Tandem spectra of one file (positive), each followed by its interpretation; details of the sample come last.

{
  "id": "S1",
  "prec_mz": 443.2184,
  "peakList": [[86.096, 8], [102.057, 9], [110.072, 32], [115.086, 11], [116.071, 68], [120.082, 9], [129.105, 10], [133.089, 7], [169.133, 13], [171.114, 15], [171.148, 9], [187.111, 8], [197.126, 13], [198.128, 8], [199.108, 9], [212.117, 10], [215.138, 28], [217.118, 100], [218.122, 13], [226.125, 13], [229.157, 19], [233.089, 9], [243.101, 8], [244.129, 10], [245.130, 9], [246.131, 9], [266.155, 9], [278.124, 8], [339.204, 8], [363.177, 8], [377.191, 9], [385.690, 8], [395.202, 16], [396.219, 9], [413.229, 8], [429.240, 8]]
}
Low-mass fragments fit 116.071 C5H10NO2+, 115.086 C5H11N2O+, 102.057 C4H8NO2+, 86.096 C5H12N+. Elutes at 3.0 min.

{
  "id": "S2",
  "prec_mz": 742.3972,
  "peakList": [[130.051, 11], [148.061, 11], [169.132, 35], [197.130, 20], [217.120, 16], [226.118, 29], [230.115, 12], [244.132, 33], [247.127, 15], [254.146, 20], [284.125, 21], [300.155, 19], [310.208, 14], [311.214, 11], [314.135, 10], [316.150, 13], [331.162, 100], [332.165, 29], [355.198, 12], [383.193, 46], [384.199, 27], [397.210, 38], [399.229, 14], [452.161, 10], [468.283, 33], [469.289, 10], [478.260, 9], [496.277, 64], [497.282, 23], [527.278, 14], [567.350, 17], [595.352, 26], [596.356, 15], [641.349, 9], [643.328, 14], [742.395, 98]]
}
[M+H]+ of C33H55N7O12; a weak lead is CCC(C)C(NC(=O)C(CCC(=O)O)NC(=O)CNC(=O)C1CCCN1C(=O)C(N)C(C)C)C(=O)NC(C(=O)NC(CCC(=O)O)C(=O)O)C(C)C or something close to it. Elutes at 3.0 min.
Assigned peaks: 742.395: C33H56N7O12+ precursor | 643.328: C28H47N6O11+ loss of C5H9NO | 641.349: C29H49N6O10+ loss of C4H7NO2 | 310.208: C11H28N5O5+ | 254.146: C7H20N5O5+ | 247.127: C10H19N2O5+ | 226.118: C10H16N3O3+ | 197.130: C10H17N2O2+ | 130.051: C5H8NO3+
Candidates for C33H55N7O12 [M+H]+, with the chance of each: CCC(C)C(NC(=O)C(CCC(=O)O)NC(=O)CNC(=O)C1CCCN1C(=O)C(N)C(C)C)C(=O)NC(C(=O)NC(CCC(=O)O)C(=O)O)C(C)C 0.29 | something else 0.71

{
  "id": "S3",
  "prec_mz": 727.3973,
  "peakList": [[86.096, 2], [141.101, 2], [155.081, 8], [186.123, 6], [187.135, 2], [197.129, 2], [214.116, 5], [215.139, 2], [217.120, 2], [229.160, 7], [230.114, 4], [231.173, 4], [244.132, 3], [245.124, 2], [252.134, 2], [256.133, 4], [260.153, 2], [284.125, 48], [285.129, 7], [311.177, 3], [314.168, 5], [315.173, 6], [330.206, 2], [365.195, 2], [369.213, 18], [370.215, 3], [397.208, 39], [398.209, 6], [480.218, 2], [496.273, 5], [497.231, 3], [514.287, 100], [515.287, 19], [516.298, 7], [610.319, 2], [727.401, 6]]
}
Tentative composition C32H55N8O11+. Elutes at 3.2 min.
Assigned peaks: 727.401: C32H55N8O11+ precursor | 229.160: C16H21O+ | 186.123: C8H16N3O2+ | 155.081: C7H11N2O2+

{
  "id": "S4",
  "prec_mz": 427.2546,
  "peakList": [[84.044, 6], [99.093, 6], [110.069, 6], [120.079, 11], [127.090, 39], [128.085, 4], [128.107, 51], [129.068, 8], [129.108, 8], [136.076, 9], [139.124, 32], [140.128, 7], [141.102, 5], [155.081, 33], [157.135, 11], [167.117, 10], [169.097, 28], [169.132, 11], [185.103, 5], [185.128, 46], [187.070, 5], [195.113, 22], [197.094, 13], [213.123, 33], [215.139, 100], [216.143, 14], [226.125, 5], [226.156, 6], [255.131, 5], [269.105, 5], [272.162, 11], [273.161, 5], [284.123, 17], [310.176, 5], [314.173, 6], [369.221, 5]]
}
Ion C20H35N4O6+, likely [M+H]+ of C20H34N4O6; structure open. This scan alone may not settle the call. Elutes at 3.0 min.
Assigned peaks: 310.176: C15H24N3O4+ loss of C5H11NO2 | 284.123: C12H18N3O5+ loss of C8H17NO | 255.131: C7H19N4O6+ loss of C13H16 | 226.125: C15H16NO+ | 215.139: C10H19N2O3+ | 213.123: C10H17N2O3+ | 195.113: C10H15N2O2+ | 187.070: C7H11N2O4+ | 185.128: C9H17N2O2+ | 185.103: C7H13N4O2+ | 169.132: C9H17N2O+ | 169.097: C8H13N2O2+ | 167.117: C9H15N2O+ | 155.081: C7H11N2O2+ | 141.102: C7H13N2O+ | 139.124: C8H15N2+ | 136.076: C8H10NO+ | 129.068: C10H9+ | 128.107: C7H14NO+ | 120.079: C8H10N+ | 99.093: C5H11N2+ | 84.044: C4H6NO+

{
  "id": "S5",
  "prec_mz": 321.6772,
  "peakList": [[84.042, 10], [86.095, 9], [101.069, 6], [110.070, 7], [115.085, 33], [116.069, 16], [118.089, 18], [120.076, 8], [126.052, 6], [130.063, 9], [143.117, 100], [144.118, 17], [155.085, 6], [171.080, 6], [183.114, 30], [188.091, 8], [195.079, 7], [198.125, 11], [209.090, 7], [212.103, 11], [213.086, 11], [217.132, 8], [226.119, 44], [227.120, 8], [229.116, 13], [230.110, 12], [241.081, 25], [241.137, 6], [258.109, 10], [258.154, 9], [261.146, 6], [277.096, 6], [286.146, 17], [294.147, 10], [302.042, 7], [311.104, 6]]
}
Low-mass fragments fit 116.069 C5H10NO2+, 115.085 C5H11N2O+, 101.069 C4H9N2O+, 86.095 C5H12N+. Elutes at 3.1 min.

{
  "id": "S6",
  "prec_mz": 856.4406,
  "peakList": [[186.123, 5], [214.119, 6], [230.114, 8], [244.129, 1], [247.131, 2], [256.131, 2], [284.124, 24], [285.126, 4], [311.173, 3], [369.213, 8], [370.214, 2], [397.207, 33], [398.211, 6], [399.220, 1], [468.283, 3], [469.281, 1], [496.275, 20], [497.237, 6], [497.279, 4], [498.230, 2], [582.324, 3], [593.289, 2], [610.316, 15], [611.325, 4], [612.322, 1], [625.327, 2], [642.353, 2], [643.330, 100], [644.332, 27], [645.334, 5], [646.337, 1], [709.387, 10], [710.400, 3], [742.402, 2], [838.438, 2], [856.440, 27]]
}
Ion C37H62N9O14+, likely [M+H]+ of C37H61N9O14; structure open. Likely class: Carboxylic acids and derivatives. Elutes at 3.1 min.
Assigned peaks: 856.440: C37H62N9O14+ precursor | 214.119: C9H16N3O3+ | 186.123: C8H16N3O2+
Candidates for C37H61N9O14 [M+H]+, with the chance of each: CCC(C)C(NC(=O)C(CCC(=O)O)NC(=O)CNC(=O)C1CCCN1C(=O)C(NC(=O)C(N)CC(N)=O)C(C)C)C(=O)NC(C(=O)NC(CCC(=O)O)C(=O)O)C(C)C (in silico) 0.07 | CC(C)CC(NC(=O)C(CCC(=O)O)NC(=O)CNC(=O)C1CCCN1C(=O)C(NC(=O)C(N)CC(N)=O)C(C)C)C(=O)NC(C(=O)NC(CCC(=O)O)C(=O)O)C(C)C (in silico) 0.04 | something else 0.89

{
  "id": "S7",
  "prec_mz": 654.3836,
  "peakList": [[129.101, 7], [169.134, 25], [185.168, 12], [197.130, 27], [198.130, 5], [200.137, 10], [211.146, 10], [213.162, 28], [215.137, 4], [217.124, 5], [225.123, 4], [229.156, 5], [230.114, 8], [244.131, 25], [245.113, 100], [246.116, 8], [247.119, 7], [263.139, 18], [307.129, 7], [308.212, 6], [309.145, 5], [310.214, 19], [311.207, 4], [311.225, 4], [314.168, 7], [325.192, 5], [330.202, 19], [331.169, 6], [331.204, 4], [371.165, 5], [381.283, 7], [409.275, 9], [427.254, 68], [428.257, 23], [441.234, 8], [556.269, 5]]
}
Tentative composition C31H53N6O9+. The selected precursor is its M+1 isotope peak. Elutes at 3.2 min.

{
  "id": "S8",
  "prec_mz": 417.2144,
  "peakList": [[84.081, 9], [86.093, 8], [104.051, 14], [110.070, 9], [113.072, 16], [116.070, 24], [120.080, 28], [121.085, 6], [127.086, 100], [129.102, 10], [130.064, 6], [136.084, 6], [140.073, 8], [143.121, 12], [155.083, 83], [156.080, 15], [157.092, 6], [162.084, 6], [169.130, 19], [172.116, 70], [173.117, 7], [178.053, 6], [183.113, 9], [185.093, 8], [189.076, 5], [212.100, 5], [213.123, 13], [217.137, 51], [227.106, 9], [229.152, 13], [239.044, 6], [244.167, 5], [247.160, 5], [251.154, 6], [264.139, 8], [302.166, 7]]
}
Ion C21H29N4O5+, likely [M+H]+ of C21H28N4O5; structure open. This scan alone may not settle the call. Elutes at 3.2 min.
Assigned peaks: 302.166: C20H20N3+ loss of CH9NO5 | 264.139: C18H18NO+ loss of C3H11N3O4 | 251.154: C17H19N2+ loss of C4H10N2O5 | 239.044: C8H7N4O5+ loss of C13H22 | 227.106: C15H15O2+ loss of C6H14N4O3 | 213.123: C10H17N2O3+ | 185.093: C8H13N2O3+ | 183.113: C9H15N2O2+ | 156.080: C11H10N+ | 155.083: C7H11N2O2+ | 130.064: C9H8N+ | 129.102: C6H13N2O+ | 127.086: C6H11N2O+ | 120.080: C8H10N+ | 116.070: C5H10NO2+ | 113.072: C5H9N2O+ | 110.070: C5H8N3+ | 84.081: C5H10N+
Candidates for C21H28N4O5 [M+H]+, with the chance of each: NCC(=O)N1CCCC1C(=O)NC(Cc1ccccc1)C(=O)N1CCCC1C(=O)O (in silico) 0.15 | something else 0.85

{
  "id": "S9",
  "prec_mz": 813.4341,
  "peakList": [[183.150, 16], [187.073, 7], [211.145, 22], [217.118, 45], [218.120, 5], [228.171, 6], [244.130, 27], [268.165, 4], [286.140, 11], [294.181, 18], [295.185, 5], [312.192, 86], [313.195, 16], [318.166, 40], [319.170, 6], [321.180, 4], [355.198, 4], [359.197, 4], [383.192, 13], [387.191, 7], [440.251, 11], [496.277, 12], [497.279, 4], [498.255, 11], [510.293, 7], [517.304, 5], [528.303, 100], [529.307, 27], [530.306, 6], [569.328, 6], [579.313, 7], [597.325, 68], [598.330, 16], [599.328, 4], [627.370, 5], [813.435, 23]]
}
Ion C36H61N8O13+, likely [M+H]+ of C36H60N8O13; structure open. Elutes at 3.0 min.
Assigned peaks: 813.435: C36H61N8O13+ precursor | 294.181: C15H24N3O3+ | 228.171: C11H22N3O2+ | 211.145: C11H19N2O2+ | 183.150: C10H19N2O+

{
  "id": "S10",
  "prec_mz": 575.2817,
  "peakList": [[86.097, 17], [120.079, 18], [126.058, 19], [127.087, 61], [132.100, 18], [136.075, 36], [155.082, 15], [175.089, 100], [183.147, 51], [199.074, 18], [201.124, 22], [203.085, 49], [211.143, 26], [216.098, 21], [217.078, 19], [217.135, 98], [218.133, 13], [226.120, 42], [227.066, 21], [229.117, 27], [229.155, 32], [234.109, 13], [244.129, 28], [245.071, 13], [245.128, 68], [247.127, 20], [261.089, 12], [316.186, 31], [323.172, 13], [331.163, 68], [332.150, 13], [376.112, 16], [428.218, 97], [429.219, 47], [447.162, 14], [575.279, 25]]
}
Ion C27H39N6O8+, likely [M+H]+ of C27H38N6O8; structure open. Elutes at 3.0 min.
Assigned peaks: 575.279: C27H39N6O8+ precursor | 429.219: C20H33N2O8+ loss of C7H6N4 | 376.112: C17H18N3O7+ loss of C10H21N3O | 332.150: C18H22NO5+ | 245.128: C14H17N2O2+ | 244.129: C10H18N3O4+ | 234.109: C8H16N3O5+ | 229.155: C11H21N2O3+ | 217.135: C13H17N2O+ | 216.098: C8H14N3O4+ | 211.143: C11H19N2O2+ | 203.085: C16H11+ | 201.124: C9H17N2O3+ | 155.082: C7H11N2O2+ | 136.075: C8H10NO+ | 127.087: C6H11N2O+ | 86.097: C5H12N+
Candidates for C27H38N6O8 [M+H]+, with the chance of each: CC(NC(=O)CNC(=O)C1CCCN1C(=O)C1CCCN1C(=O)C(N)Cc1ccccc1)C(=O)NC(CO)C(=O)O (in silico) 0.14 | NC(=O)CCC(NC(=O)C1CCCN1C(=O)C1CCCN1C(=O)C(N)Cc1ccccc1)C(=O)NC(CO)C(=O)O 0.07 | something else 0.79

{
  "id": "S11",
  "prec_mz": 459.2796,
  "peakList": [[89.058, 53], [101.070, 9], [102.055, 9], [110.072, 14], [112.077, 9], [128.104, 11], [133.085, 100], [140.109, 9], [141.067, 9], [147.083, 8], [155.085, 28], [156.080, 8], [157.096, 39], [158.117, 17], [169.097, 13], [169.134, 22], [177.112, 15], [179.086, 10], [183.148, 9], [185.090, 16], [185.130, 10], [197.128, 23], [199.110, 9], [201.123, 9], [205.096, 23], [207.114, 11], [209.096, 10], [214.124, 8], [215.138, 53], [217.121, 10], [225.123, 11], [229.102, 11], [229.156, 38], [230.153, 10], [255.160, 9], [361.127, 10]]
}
Tentative composition C20H43O11+. This scan alone may not settle the call. Elutes at 3.1 min.

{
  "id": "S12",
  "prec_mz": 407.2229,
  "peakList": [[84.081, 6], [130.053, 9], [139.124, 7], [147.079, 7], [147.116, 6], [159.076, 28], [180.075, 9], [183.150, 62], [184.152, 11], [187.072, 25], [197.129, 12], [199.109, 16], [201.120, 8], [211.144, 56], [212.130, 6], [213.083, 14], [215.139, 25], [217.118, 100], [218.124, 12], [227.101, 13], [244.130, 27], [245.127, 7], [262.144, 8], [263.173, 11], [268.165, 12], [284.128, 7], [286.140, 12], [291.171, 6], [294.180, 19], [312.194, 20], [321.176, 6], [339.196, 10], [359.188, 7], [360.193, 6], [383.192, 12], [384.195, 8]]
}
Low-mass fragments fit 139.124 C8H15N2+, 84.081 C5H10N+. Elutes at 3.0 min.

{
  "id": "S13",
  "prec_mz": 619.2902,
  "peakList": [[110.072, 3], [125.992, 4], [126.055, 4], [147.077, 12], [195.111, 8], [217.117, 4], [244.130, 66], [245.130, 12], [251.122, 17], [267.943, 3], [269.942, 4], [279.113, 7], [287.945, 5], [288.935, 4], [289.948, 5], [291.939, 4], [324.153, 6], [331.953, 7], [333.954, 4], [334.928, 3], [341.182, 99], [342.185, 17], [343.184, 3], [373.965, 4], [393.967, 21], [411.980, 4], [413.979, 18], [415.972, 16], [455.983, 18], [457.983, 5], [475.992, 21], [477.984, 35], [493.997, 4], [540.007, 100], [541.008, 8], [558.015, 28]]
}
Ion C29H43N6O7S+, likely [M+H]+ of C29H42N6O7S; structure open. Much of the strong signal is not assigned to this ion. Elutes at 3.2 min.

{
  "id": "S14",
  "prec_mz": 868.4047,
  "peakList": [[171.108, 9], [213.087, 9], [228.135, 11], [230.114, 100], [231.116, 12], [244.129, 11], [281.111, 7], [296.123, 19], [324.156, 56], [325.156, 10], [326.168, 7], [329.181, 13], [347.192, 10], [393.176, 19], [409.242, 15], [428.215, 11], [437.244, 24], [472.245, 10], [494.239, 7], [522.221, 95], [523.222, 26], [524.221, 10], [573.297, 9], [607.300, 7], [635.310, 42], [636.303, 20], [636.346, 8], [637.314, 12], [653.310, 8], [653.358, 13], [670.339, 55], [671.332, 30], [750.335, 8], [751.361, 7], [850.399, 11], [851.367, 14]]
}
Tentative composition C37H58N9O15+. This scan alone may not settle the call. Elutes at 3.0 min.
Assigned peaks: 850.399: C37H56N9O14+ loss of H2O | 751.361: C33H51N8O12+ loss of C4H7NO3 | 228.135: C10H18N3O3+

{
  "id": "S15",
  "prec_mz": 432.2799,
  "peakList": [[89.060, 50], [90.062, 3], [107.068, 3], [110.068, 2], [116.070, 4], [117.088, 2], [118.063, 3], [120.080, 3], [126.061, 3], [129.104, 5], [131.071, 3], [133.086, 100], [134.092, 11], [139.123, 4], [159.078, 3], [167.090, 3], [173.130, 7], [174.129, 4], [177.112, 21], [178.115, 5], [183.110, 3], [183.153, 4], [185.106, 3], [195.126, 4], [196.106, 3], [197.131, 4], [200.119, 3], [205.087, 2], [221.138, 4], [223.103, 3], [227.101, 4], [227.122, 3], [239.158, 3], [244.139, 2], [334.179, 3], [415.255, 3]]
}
Tentative composition C18H42NO10+. This scan alone may not settle the call. Elutes at 3.0 min.
Assigned peaks: 221.138: C10H21O5+ | 197.131: C15H17+ | 177.112: C8H17O4+ | 174.129: C12H16N+ | 133.086: C6H13O3+ | 89.060: C4H9O2+

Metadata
Instrument: maXis
Run details: treatment: Leucochoic acid; setting: bioreactor; time: 3 h
Title: Bile Acid Bioreactor Samples
